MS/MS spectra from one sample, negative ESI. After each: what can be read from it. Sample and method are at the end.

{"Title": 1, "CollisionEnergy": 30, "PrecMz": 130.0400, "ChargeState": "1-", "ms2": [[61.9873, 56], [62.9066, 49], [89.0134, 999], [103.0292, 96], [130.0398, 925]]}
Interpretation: Likely formula C7H5N3 ([M-H]-, ion C7H4N3-). Estimated probability 0.86. RT = 0.9 min

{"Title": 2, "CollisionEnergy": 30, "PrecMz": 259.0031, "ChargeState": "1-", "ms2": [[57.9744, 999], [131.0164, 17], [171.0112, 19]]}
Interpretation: Likely inorganic or metal-containing ion. A better scan would help confirm this. Estimated probability 0.78. RT = 1.2 min

{"Title": 3, "CollisionEnergy": 30, "PrecMz": 347.0258, "ChargeState": "1-", "ms2": [[59.0125, 325, "C2H3O2-"], [72.9918, 999, "C2HO3-"], [85.0283, 363, "C4H5O2-"], [99.0076, 965, "C4H3O3-"], [100.9869, 718, "C3HO4-"], [127.9741, 360, "C4O5-•"], [128.9819, 545, "C4HO5-"], [157.0134, 513, "C6H5O5-"], [201.0036, 317, "C7H5O7-"], [228.9990, 326]]}
Interpretation: Likely formula C12H12O12 ([M-H]-, ion C12H11O12-). Estimated probability 0.87. RT = 1.2 min.
Ranked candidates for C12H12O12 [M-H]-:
  Dehydro-(+)-ascorbic acid dimer, O=C1OC2C(O)COC23OC24OCC(O)C2OC(=O)C4(O)OC13O: 24%
  O=C1OC2C(O)COC23OC2(O)C(=O)OC4C(O)COC42OC13O: 6%
  other: 70%

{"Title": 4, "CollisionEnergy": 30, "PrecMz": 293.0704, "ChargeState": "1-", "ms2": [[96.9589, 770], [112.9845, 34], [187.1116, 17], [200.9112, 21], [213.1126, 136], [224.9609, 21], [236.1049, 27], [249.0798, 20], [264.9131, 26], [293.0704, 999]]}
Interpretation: Precursor loses SO3 to 213.1126. Candidate ion formulas, none certain: C11H17O7S- 0.43. RT = 1.3 min

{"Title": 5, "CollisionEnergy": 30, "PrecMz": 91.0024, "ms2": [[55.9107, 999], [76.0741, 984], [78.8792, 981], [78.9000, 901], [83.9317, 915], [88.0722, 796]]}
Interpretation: Likely inorganic or metal-containing ion. Estimated probability 0.65. RT = 1.2 min

{"Title": 6, "CollisionEnergy": 30, "PrecMz": 145.0132, "ms2": [[59.0126, 113, "C2H3O2- (C3H2O3 lost)"], [63.9255, 89], [71.0126, 397, "C3H3O2- (C2H2O3 lost)"], [87.0076, 113, "C3H3O3- (C2H2O2 lost)"], [99.0076, 455, "C4H3O3- (CH2O2 lost)"], [100.9325, 189], [115.0027, 300, "C4H3O4- (CH2O lost)"], [115.9194, 999], [127.0025, 153, "C5H3O4- (H2O lost)"], [145.0133, 123, "C5H5O5- precursor"]]}
Interpretation: Best ion formula, uncertain: C5H5O5-. Estimated probability 0.75. RT = 1.2 min

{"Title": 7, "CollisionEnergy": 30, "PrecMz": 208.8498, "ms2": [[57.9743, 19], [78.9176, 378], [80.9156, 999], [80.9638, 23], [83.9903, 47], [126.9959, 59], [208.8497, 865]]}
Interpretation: Likely inorganic or metal-containing ion. Estimated probability 0.80. RT = 1.2 min

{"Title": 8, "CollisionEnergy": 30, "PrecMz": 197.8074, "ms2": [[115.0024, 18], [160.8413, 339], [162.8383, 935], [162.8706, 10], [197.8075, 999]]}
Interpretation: Likely inorganic or metal-containing ion. A better scan would help confirm this. Estimated probability 0.78. RT = 1.2 min

{"Title": 9, "CollisionEnergy": 30, "PrecMz": 287.0022, "ChargeState": "1-", "ms2": [[68.9945, 376, "CF3-"], [112.9844, 999, "C2F3O2-"], [213.5661, 10]]}
Interpretation: Tentatively Dehydroascorbic acid, O=C1OC(C(O)CO)C(=O)C1=O (C6H6O6, [M+CF3COO]-). This ion alone may not settle the call. Estimated probability 0.66. RT = 1.3 min

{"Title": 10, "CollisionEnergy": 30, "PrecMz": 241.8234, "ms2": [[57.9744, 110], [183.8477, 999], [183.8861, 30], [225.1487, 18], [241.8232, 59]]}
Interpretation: Likely inorganic or metal-containing ion. A better scan would help confirm this. Estimated probability 0.78. RT = 1.1 min

{"Title": 11, "CollisionEnergy": 30, "PrecMz": 184.0509, "ChargeState": "1-", "ms2": [[57.9743, 47], [92.0494, 20], [102.0338, 647, "C7H4N- (C3H2N2O lost)"], [116.0497, 17], [127.0291, 39], [129.0448, 430, "C8H5N2- (C2HNO lost)"], [146.0238, 75], [157.0399, 999, "C9H5N2O- (HCN lost)"], [173.0343, 14], [184.0505, 76, "C10H6N3O- precursor"]]}
Interpretation: Best ion formula, uncertain: C10H6N3O-. Estimated probability 0.65. RT = 1.0 min.
Ranked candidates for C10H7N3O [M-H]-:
  N#CC(=O)NCc1ccc(C#N)cc1 (in silico): 17%
  other: 83%

{"Title": 12, "CollisionEnergy": 30, "PrecMz": 411.0573, "ChargeState": "1-", "ms2": [[148.0157, 662], [163.0392, 301, "C9H7O3-"], [180.0421, 478, "C9H8O4-•"], [195.0302, 277], [195.0657, 628, "C10H11O4-"], [235.0246, 191], [237.0407, 194], [263.0563, 136], [267.0513, 999], [339.0726, 191]]}
Interpretation: Best ion formula, uncertain: C17H15O12-. Estimated probability 0.69. RT = 1.2 min

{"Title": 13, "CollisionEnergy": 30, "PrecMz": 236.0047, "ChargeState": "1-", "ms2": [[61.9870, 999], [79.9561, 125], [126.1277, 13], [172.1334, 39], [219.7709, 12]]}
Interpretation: Candidate ion formulas, none certain: C6H6NO9- 0.74; C7H10NO4S2- 0.21. RT = 1.3 min

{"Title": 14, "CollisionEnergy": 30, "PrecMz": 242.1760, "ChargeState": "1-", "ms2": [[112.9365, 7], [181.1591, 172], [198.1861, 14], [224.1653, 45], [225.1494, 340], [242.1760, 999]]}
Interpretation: Likely formula C13H25NO3 ([M-H]-, ion C13H24NO3-). RT = 1.3 min

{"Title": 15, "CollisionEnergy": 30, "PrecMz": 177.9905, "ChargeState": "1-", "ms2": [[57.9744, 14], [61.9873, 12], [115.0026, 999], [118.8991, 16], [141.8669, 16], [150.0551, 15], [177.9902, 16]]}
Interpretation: Small ions: 115.0026 C4H3O4-. Candidate ion formulas, none certain: C5H5ClNO4- 0.58. Top candidate: [M-H]- of C5H6ClNO4. RT = 1.2 min

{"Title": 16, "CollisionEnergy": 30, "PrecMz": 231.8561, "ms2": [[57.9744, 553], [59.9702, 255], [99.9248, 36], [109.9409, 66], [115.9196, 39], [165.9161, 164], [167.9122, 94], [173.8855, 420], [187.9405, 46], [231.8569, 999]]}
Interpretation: Likely inorganic or metal-containing ion. Estimated probability 0.80. RT = 1.1 min

{"Title": 17, "CollisionEnergy": 30, "PrecMz": 167.0342, "ChargeState": "1-", "ms2": [[152.0106, 999, "C7H4O4-•"], [152.0401, 13], [167.0342, 285, "C8H7O4- precursor"]]}
Interpretation: Best ion formula, uncertain: C8H7O4-. A better scan would help confirm this. Estimated probability 0.70. RT = 1.2 min

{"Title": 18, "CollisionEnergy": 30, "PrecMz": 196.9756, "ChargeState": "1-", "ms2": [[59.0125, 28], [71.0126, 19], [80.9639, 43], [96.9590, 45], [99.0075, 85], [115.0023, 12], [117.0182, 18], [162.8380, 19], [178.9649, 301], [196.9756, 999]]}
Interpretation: Likely inorganic or metal-containing ion. Estimated probability 0.80. RT = 1.2 min

{"Title": 19, "CollisionEnergy": 30, "PrecMz": 154.9977, "ChargeState": "1-", "ms2": [[55.0176, 965, "C3H3O- (C3O4 lost)"], [57.9743, 297], [72.0670, 67], [78.0215, 61], [80.9639, 95], [83.0128, 999, "C4H3O2- (C2O3 lost)"], [111.0077, 117, "C5H3O3- (CO2 lost)"], [111.8992, 71], [154.9976, 273, "C6H3O5- precursor"]]}
Interpretation: Likely formula C6H4O5 ([M-H]-, ion C6H3O5-). Estimated probability 0.81. RT = 1.2 min

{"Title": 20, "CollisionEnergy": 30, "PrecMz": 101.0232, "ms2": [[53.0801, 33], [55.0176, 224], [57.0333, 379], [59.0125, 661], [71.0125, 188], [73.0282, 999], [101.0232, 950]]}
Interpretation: Precursor loses CO to 73.0282, C2H2O to 59.0125, CO2 to 57.0333, CH2O2 to 55.0176. Small ions: 73.0282 C3H5O2-, 71.0125 C3H3O2-, 59.0125 C2H3O2-, 57.0333 C3H5O-, 55.0176 C3H3O-. RT = 1.2 min

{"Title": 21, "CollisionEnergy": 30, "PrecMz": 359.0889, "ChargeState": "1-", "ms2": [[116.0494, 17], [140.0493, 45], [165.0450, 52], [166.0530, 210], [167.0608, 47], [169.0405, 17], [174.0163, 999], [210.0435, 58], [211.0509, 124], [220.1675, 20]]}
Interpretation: Candidate ion formulas, none certain: C18H19N2O2S2- 0.08. RT = 1.3 min

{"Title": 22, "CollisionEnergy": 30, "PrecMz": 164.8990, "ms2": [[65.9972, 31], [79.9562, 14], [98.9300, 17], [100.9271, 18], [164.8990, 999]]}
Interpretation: Likely inorganic or metal-containing ion. Estimated probability 0.80. RT = 1.2 min

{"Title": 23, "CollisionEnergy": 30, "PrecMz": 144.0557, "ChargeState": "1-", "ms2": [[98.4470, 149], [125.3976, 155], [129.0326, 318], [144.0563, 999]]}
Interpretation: Likely formula C8H7N3 ([M-H]-, ion C8H6N3-). A better scan would help confirm this. Estimated probability 0.78. RT = 1.0 min

{"Title": 24, "CollisionEnergy": 30, "PrecMz": 112.9844, "ms2": [[68.9944, 999, "CF3- (CO2 lost)"], [85.0282, 40], [112.9843, 37, "C2F3O2- precursor"]]}
Interpretation: Likely Trifluoroacetic acid, O=C(O)C(F)(F)F (C2HF3O2, [M-H]-). Class: Carboxylic acids and derivatives. Estimated probability 0.82. RT = 1.3 min.
Ranked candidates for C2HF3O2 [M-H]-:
  Trifluoroacetic acid, O=C(O)C(F)(F)F: 82%
  other: 18%

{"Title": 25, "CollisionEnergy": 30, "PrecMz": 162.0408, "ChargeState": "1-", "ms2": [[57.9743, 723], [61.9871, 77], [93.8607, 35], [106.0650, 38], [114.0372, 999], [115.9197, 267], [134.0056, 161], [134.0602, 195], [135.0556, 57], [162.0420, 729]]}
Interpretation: Precursor loses CH4S to 114.0372. Candidate ion formulas, none certain: C6H12NS2- 0.56. Top candidate: [M-H]- of C6H13NS2. If C6H12NS2-: main product ions: 114.0372 C5H8NS-, 57.9743 CNS-. RT = 1.0 min

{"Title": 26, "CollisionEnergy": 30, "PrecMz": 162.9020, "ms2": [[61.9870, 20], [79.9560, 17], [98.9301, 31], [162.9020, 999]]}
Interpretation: Likely inorganic or metal-containing ion. Estimated probability 0.80. RT = 1.2 min

{"Title": 27, "CollisionEnergy": 30, "PrecMz": 495.0763, "ChargeState": "1-", "ms2": [[68.9944, 512, "CF3-"], [112.9844, 999, "C2F3O2-"], [113.0083, 10]]}
Interpretation: Likely formula C17H18O10 ([M+CF3COO]-, ion C19H18F3O12-). This ion alone may not settle the call. Estimated probability 0.92. RT = 1.3 min

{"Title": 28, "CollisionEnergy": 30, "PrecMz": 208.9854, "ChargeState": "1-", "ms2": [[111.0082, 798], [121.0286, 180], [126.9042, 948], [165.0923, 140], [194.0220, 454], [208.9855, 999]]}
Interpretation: Best ion formula, uncertain: C6H6ClO6-. This ion alone may not settle the call. RT = 1.3 min

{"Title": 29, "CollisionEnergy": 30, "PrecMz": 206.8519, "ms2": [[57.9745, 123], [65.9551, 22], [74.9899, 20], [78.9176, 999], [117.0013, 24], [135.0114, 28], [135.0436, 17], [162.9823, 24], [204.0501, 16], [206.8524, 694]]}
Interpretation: Likely inorganic or metal-containing ion. Estimated probability 0.65. RT = 1.2 min

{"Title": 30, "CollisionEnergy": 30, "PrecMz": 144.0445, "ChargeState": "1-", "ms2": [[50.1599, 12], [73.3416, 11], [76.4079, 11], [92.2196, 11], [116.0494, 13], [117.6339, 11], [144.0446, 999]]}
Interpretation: The ion is C9H6NO-. A better scan would help confirm this. RT = 1.1 min

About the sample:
Source: Arabidopsis thaliana
Instrument: Thermo Q Exactive HF hybrid Orbitrap
Run details: material: plant tissue; method: HILIC amide, negative mode
Data set: Arabidopsis Nit1 knockout metabolomics
